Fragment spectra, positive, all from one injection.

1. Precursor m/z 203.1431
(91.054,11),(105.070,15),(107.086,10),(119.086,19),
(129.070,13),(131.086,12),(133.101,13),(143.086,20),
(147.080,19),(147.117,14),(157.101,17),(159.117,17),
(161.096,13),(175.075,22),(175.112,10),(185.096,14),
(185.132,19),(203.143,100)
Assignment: Neutral losses: H2O to 185.132, C3H6 to 161.096, C2H6O to 157.101, C4H8 to 147.080. Ion formula C14H19O+; adduct and structure open. RT 7.2 min.

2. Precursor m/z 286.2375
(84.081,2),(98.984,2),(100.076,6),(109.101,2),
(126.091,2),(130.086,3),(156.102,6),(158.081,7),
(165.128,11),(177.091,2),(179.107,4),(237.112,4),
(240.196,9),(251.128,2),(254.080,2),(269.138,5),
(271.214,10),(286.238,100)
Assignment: Neutral losses: C2H6O to 240.196. Ion formula probably C16H32NO3+. RT 7.4 min.

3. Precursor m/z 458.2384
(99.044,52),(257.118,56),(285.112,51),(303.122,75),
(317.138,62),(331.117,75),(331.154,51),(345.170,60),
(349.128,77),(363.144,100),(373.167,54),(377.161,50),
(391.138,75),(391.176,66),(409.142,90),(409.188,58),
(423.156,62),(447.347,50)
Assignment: C22H36NO9+; most likely C22H32O9 as [M+NH4]+. No structure assigned. RT 7.4 min.

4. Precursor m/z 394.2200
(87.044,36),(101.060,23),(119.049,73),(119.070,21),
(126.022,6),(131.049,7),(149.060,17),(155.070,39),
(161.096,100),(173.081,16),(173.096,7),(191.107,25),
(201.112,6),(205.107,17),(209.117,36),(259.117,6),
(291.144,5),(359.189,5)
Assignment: Ion formula probably C19H33NNaO6+. Another ion of the same compound would help confirm this. RT 7.5 min.

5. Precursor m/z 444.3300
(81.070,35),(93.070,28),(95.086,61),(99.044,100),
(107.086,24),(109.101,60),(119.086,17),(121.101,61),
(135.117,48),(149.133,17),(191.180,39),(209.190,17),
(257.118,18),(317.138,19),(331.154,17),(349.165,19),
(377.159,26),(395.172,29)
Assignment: By mass alone: 121.101 C9H13+, 99.044 C5H7O2+, 95.086 C7H11+. RT 7.8 min.

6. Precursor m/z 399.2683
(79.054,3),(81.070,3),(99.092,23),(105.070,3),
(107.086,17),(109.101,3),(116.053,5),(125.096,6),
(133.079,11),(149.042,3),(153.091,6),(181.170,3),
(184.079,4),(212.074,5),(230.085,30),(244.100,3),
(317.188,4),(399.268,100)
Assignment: By mass alone: 125.096 C8H13O+, 107.086 C8H11+, 99.092 C5H11N2+. Candidate ion formulas, none certain: C21H39N2O3S+ 0.34. RT 8.2 min.

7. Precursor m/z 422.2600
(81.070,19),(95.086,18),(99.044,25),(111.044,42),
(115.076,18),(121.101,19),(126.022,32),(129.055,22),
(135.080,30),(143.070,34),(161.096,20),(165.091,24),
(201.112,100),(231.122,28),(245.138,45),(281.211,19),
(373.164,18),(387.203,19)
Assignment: By mass alone: 143.070 C7H11O3+, 135.080 C9H11O+, 111.044 C6H7O2+. RT 8.4 min.

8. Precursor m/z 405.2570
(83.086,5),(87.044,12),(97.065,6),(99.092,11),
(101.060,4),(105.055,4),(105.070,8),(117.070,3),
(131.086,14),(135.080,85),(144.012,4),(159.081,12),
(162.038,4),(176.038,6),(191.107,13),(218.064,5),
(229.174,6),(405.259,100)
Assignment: By mass alone: 135.080 C9H11O+, 131.086 C10H11+, 87.044 C4H7O2+. Candidate ion formulas, none certain: C23H37N2O2S+ 0.70. The first would be C23H36N2O2S as [M+H]+. RT 9.0 min.

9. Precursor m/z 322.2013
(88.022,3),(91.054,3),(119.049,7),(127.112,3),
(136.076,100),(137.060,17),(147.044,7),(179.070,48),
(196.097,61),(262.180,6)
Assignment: [M+H]+ of C18H27NO4; a weak lead is methyl (2S)-3-(4-hydroxyphenyl)-2-(octanoylamino)propanoate, CCCCCCCC(=O)NC(Cc1ccc(O)cc1)C(=O)OC or something close to it. RT 9.1 min.
Ranked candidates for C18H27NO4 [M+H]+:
- methyl (2S)-3-(4-hydroxyphenyl)-2-(octanoylamino)propanoate, CCCCCCCC(=O)NC(Cc1ccc(O)cc1)C(=O)OC (29%)
- none of these (71%)

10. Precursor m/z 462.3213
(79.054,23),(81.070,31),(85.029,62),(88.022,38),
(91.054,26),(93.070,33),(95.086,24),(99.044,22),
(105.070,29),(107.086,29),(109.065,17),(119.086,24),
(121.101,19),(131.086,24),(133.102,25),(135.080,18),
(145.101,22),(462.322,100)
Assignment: Ion formula probably C27H44NO5+. RT 9.1 min.

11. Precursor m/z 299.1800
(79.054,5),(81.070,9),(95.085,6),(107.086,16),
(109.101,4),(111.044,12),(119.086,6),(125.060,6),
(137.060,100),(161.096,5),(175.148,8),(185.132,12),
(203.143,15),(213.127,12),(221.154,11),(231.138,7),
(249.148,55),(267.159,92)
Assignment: By mass alone: 111.044 C6H7O2+, 107.086 C8H11+, 81.070 C6H9+. RT 9.2 min.

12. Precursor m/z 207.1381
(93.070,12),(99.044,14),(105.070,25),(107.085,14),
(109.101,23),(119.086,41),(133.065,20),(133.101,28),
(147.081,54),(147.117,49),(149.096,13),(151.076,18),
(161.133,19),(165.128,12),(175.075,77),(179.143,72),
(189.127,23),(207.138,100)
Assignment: Neutral losses: H2O to 189.127, CO to 179.143, CH2O2 to 161.133, C2H4O2 to 147.117. Ion formula C13H19O2+; adduct and structure open. RT 9.3 min.

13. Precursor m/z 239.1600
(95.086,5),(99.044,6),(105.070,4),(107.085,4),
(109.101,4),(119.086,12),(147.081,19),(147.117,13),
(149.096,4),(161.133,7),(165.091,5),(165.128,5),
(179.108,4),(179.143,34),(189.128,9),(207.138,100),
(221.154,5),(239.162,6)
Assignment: Unassigned. RT 9.3 min.

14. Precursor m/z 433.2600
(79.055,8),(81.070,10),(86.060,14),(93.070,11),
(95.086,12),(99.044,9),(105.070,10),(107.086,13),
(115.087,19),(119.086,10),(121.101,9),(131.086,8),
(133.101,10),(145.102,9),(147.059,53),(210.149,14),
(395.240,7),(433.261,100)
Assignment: C25H37O6+; most likely C25H36O6 as [M+H]+. No structure assigned. RT 9.5 min.

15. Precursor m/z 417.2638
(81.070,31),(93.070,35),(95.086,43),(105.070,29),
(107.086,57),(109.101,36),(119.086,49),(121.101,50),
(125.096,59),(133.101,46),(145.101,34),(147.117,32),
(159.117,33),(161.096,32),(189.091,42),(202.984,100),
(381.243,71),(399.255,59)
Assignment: Neutral losses: 2 H2O to 381.243. Ion formula C25H37O5+; adduct and structure open. RT 9.5 min.

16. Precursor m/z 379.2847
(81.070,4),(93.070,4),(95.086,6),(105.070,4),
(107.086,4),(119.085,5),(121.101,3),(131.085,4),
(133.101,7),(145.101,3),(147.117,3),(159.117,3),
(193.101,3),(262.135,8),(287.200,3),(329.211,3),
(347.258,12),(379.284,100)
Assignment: Neutral losses: CH4O to 347.258. Ion formula probably C23H39O4+. RT 9.7 min.

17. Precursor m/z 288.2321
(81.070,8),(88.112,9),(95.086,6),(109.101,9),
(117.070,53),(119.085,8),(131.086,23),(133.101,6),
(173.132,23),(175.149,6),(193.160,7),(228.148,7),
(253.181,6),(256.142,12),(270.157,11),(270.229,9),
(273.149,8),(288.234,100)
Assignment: C19H30NO+; most likely C19H29NO as [M+H]+. No structure assigned. RT 10.2 min.

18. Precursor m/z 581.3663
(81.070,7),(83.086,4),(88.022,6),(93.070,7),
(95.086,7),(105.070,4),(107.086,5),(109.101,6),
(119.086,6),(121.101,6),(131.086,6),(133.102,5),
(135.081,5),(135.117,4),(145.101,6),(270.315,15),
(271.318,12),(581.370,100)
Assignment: By mass alone: 95.086 C7H11+, 93.070 C7H9+, 81.070 C6H9+. RT 10.4 min.

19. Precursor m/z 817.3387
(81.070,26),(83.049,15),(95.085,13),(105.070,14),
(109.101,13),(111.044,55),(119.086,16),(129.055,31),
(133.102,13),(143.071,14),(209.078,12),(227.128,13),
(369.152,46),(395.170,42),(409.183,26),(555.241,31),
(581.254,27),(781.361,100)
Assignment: Neutral losses: HCl to 781.361. By mass alone: 129.055 C6H9O3+, 111.044 C6H7O2+, 81.070 C6H9+. RT 10.6 min.

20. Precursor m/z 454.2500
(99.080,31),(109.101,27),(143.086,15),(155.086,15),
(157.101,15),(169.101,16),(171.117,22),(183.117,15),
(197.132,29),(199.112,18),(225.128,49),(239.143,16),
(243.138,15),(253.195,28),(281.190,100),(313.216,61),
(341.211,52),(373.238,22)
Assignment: By mass alone: 171.117 C13H15+, 109.101 C8H13+, 99.080 C6H11O+. Candidate ion formulas, none certain: C29H32N3O2+ 0.13. RT 10.8 min.

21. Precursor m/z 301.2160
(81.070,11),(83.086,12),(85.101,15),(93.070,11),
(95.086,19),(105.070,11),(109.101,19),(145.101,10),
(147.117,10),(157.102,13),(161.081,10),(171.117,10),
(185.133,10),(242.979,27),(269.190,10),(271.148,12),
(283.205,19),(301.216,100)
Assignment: Neutral losses: H2O to 283.205, CH4O to 269.190. Ion formula C20H29O2+; adduct and structure open. RT 11.0 min.

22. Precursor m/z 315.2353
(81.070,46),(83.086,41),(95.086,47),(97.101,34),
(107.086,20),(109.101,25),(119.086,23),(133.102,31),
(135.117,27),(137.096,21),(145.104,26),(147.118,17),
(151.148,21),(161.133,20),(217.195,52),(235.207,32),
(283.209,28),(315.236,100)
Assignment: Neutral losses: CH4O to 283.209. By mass alone: 95.086 C7H11+, 83.086 C6H11+, 81.070 C6H9+. Candidate ion formulas, none certain: C18H35O2S+ 0.84. RT 11.4 min.

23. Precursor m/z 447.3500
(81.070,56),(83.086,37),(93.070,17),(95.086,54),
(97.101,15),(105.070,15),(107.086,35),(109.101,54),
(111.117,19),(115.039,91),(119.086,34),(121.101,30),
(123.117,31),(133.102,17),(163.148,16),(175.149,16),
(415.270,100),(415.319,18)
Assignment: By mass alone: 115.039 C5H7O3+, 95.086 C7H11+, 81.070 C6H9+. RT 11.5 min.

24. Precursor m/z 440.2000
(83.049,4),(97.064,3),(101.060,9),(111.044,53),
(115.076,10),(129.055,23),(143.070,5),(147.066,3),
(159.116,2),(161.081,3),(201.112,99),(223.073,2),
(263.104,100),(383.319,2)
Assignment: By mass alone: 129.055 C6H9O3+, 115.076 C6H11O2+, 111.044 C6H7O2+. RT 13.2 min.

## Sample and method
Source given for the study: environmental samples
Mass spectrometer: Q Exactive
Preparation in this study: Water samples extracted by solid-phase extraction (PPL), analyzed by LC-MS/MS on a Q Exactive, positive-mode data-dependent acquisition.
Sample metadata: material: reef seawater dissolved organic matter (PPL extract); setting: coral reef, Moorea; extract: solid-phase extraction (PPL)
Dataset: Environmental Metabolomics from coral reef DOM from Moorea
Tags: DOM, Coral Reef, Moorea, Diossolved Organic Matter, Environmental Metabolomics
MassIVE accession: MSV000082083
